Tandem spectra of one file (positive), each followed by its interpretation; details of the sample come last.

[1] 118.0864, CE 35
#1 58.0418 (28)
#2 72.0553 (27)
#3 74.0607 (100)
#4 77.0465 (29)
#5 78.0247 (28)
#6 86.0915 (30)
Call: Ion formula probably C5H12NO2+. (p = 0.72). It comes off at 5 s.
Peak assignments: 74.0607 C3H8NO+ loss of C2H4O

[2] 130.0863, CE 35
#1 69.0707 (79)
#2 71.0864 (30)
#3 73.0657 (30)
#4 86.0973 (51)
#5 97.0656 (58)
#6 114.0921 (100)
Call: Ion formula probably C6H12NO2+. (p = 0.88). It comes off at 166 s.
Peak assignments: 69.0707 C5H9+ loss of CH3NO2 | 71.0864 C5H11+ loss of CHNO2 | 73.0657 C4H9O+ loss of C2H3NO | 86.0973 C5H12N+ loss of CO2

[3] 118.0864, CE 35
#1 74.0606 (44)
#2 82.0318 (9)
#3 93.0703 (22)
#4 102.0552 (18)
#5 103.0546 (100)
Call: The ion is C5H12NO2+. Some main peaks are unassigned, so the spectrum may be mixed. It comes off at 226 s.

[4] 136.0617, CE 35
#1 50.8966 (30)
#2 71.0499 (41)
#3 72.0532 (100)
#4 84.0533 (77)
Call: Ion formula probably C5H6N5+. A better scan would help confirm this. Some main peaks are unassigned, so the spectrum may be mixed. It comes off at 243 s.

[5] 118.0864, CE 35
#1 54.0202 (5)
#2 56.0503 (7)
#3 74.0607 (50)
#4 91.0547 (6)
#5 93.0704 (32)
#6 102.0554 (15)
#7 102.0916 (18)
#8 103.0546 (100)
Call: The ion is C5H12NO2+. Some main peaks are unassigned, so the spectrum may be mixed. It comes off at 265 s.

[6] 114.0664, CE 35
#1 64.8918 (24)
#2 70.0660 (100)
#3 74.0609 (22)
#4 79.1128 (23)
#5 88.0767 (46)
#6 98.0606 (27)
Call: Ion formula probably C4H8N3O+. A better scan would help confirm this. It comes off at 265 s.

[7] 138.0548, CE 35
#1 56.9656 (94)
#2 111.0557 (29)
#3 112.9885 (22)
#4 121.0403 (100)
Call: The ion is C7H8NO2+. A better scan would help confirm this. Some main peaks are unassigned, so the spectrum may be mixed. It comes off at 304 s.

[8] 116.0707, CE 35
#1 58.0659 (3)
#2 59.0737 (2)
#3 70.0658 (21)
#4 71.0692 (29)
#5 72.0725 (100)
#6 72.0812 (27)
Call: Ion formula probably C5H10NO2+. Possibly formed in the source. Some main peaks are unassigned, so the spectrum may be mixed. It comes off at 371 s.

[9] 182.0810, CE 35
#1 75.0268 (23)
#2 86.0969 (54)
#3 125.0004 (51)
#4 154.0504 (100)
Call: Ion formula probably C9H12NO3+. It comes off at 394 s.

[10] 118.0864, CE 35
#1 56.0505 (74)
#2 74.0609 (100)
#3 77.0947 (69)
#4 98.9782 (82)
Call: Ion formula probably C5H12NO2+. (p = 0.90). It comes off at 710 s.
Peak assignments: 56.0505 C3H6N+ loss of C2H6O2 | 74.0609 C3H8NO+ loss of C2H4O

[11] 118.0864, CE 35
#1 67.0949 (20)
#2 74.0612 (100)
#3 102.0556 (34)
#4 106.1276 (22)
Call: The ion is C5H12NO2+. A better scan would help confirm this. It comes off at 836 s.

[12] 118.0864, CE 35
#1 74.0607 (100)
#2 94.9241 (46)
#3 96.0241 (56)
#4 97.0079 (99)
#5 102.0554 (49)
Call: The ion is C5H12NO2+. Some main peaks are unassigned, so the spectrum may be mixed. It comes off at 1124 s.

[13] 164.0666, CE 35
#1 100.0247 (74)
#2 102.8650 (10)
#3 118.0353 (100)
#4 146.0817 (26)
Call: Likely magnesium adduct ion: MgC6H10N3O+. (p = 0.65). It comes off at 1360 s.

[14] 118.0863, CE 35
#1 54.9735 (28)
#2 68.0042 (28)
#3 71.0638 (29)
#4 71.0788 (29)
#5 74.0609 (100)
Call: The ion is C5H12NO2+. Some main peaks are unassigned, so the spectrum may be mixed. It comes off at 1505 s.

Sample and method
Species: Mus musculus
Mass spectrometer: Thermo Q Exactive Orbitrap
Treatment: 13C-glucose infusion of dam for 3 hours
Time: embryonic day 10
Genotype: wild type dam
Health: normal pregnancy (euglycemic)
Material: fetal brain
Sample: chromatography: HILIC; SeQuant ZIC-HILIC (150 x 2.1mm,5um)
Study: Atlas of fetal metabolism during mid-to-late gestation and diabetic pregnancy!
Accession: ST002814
